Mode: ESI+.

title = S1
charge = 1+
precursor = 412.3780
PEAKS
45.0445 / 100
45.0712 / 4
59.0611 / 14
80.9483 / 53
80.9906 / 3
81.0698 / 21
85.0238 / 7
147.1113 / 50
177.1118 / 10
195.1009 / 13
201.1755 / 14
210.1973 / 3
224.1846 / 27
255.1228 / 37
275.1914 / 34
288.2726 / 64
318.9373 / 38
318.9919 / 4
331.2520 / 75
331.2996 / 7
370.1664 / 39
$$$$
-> By mass alone: 81.0698 C6H9+, 59.0611 C2H7N2+. No formula scored well. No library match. Observed at 15.0 min.

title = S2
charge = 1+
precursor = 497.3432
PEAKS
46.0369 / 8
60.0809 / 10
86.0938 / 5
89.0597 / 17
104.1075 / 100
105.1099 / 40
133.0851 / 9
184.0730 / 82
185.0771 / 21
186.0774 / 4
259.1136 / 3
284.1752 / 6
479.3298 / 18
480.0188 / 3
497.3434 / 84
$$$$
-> The ion is C24H51NO7P+. Likely class: Glycerophospholipids. The selected precursor is its M+1 isotope peak. (p = 0.98). Observed at 12.2 min.

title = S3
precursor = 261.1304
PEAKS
67.0540 / 26 "C5H7+"
67.0943 / 1
109.0289 / 18 "C6H5O2+"
163.0409 / 18
261.1285 / 100 "C10H22NaO6+ precursor"
$$$$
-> [M+Na]+ of C10H22O6; best candidate, uncertain: pentaethylene glycol, OCCOCCOCCOCCOCCO. This ion alone may not settle the call. (p = 0.52). Observed at 17.2 min.

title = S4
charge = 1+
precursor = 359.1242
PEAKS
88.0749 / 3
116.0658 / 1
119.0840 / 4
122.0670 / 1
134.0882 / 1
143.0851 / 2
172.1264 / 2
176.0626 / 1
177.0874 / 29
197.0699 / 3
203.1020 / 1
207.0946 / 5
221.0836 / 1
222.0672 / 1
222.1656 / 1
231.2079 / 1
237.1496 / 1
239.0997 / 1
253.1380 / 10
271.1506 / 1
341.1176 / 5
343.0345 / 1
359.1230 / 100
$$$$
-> Mass differences fit C6H10O5 to 197.0699. By mass alone: 143.0851 C11H11+, 88.0749 C4H10NO+. No formula scored well. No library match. Observed at 18.1 min.

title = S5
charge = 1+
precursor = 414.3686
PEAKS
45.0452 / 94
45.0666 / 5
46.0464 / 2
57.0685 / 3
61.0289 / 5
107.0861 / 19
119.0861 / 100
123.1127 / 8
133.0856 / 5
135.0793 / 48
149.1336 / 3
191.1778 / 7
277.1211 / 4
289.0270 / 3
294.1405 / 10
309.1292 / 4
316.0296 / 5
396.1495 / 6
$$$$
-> Tentative formulas, best first: C23H48N3O3+ (55% of fragment height). The first would be C23H47N3O3 as [M+H]+. Under C23H48N3O3+: fragment formulas: 135.0793 C9H11O+, 119.0861 C9H11+, 107.0861 C8H11+, 61.0289 C2H5O2+. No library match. Observed at 19.5 min.

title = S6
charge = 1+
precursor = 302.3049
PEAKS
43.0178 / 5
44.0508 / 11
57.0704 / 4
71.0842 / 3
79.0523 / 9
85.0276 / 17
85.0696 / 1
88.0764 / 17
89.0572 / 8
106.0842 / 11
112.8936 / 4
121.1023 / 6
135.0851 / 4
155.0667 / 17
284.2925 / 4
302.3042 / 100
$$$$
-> The ion is C18H40NO2+. Observed at 14.9 min.

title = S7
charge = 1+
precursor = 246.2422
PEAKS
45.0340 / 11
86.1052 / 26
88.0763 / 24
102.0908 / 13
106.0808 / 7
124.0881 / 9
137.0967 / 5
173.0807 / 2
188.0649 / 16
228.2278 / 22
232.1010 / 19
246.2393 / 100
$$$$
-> By mass alone: 88.0763 C4H10NO+, 45.0340 C2H5O+. No formula scored well. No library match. Observed at 15.8 min.

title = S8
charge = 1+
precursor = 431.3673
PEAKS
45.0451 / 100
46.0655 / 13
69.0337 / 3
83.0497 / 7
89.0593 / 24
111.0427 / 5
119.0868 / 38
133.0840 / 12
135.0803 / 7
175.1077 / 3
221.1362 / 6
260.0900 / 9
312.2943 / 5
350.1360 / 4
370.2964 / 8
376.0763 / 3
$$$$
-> By mass alone: 89.0593 C4H9O2+, 83.0497 C5H7O+, 46.0655 C2H8N+. No formula scored well. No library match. Observed at 12.9 min.

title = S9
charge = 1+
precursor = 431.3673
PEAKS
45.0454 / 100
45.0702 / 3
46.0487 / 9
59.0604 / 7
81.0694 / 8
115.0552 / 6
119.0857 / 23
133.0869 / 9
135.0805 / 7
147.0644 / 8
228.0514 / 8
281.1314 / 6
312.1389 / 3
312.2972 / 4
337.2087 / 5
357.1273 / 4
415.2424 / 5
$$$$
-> By mass alone: 135.0805 C9H11O+, 119.0857 C9H11+, 81.0694 C6H9+, 59.0604 C2H7N2+. No formula scored well. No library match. Observed at 18.7 min.

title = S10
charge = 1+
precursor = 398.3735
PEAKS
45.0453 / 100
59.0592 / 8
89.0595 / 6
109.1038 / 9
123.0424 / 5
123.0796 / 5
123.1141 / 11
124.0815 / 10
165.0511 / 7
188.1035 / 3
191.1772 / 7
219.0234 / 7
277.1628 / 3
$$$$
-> By mass alone: 89.0595 C4H9O2+, 59.0592 C2H7N2+. Tentative formulas, best first: C23H48N3O2+ (52% of fragment height). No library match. Observed at 19.5 min.

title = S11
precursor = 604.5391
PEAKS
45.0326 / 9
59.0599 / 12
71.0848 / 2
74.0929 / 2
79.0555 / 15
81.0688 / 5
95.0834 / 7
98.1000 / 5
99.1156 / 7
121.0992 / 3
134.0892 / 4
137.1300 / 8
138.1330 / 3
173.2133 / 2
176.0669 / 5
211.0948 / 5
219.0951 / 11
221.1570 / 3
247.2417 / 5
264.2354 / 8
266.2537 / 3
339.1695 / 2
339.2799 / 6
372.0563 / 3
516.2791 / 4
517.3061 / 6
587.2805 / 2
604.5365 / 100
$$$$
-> Tentative composition C39H71O4+. The selected precursor is its M+1 isotope peak. Observed at 18.3 min.

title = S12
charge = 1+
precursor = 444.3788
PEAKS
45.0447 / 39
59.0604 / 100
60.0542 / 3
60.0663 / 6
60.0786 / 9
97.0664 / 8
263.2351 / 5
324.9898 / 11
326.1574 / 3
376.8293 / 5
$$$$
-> By mass alone: 59.0604 C2H7N2+. Tentative formulas, best first: C24H50N3O4+ (44% of fragment height). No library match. Observed at 15.9 min.

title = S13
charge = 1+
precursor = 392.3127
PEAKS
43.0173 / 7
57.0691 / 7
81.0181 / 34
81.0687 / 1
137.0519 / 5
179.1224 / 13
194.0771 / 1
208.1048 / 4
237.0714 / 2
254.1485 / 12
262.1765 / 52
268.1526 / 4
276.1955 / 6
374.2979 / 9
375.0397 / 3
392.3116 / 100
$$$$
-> By mass alone: 57.0691 C4H9+, 43.0173 C2H3O+. Tentative formulas, best first: C19H42N3O5+ (53% of fragment height). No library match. Observed at 18.4 min.

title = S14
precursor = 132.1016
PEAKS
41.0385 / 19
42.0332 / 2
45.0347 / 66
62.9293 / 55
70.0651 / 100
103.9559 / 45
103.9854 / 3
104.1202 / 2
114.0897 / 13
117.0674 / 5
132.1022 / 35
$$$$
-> [M+H]+ of C6H13NO2; a weak lead is 4-(2-Hydroxyethyl)morpholine, OCCN1CCOCC1 or something close to it. Observed at 15.4 min.

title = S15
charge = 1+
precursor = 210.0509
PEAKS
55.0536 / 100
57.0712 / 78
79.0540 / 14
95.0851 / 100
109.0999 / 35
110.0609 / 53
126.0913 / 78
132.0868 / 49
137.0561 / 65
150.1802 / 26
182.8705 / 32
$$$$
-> By mass alone: 126.0913 C7H12NO+, 79.0540 C6H7+, 55.0536 C4H7+. No formula scored well. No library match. Observed at 18.3 min.

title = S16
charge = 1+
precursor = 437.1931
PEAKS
81.0702 / 16 "C6H9+"
81.1046 / 1
89.0604 / 9
96.9220 / 5
127.0745 / 1 "C7H11O2+"
207.1034 / 1
210.1877 / 3
279.1222 / 1
291.1650 / 1
384.3150 / 1
437.1910 / 100 "C24H30NaO6+ precursor"
$$$$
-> Tentative composition C24H30NaO6+. (p = 0.68). Observed at 17.3 min.

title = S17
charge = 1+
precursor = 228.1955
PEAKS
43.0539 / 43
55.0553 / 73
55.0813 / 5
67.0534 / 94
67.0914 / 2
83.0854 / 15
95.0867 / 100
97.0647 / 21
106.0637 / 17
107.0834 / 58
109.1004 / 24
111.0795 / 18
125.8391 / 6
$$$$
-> The ion is C13H26NO2+. Observed at 15.8 min.

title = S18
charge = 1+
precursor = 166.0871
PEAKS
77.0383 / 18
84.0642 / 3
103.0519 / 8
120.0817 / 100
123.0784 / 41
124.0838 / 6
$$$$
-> Tentative composition C9H12NO2+. Observed at 18.8 min.

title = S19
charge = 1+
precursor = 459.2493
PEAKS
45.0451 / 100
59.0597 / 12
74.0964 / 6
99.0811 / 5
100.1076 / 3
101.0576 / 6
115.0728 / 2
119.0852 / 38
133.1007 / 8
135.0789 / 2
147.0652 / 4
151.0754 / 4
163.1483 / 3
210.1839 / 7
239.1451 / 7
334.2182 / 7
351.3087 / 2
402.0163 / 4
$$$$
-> By mass alone: 133.1007 C10H13+, 119.0852 C9H11+, 74.0964 C4H12N+, 59.0597 C2H7N2+. No formula scored well. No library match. Observed at 12.0 min.

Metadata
Sample origin: Homo sapiens
Instrument: 6545 Q-TOF LC/MS
Dose: 2 uL injection
Data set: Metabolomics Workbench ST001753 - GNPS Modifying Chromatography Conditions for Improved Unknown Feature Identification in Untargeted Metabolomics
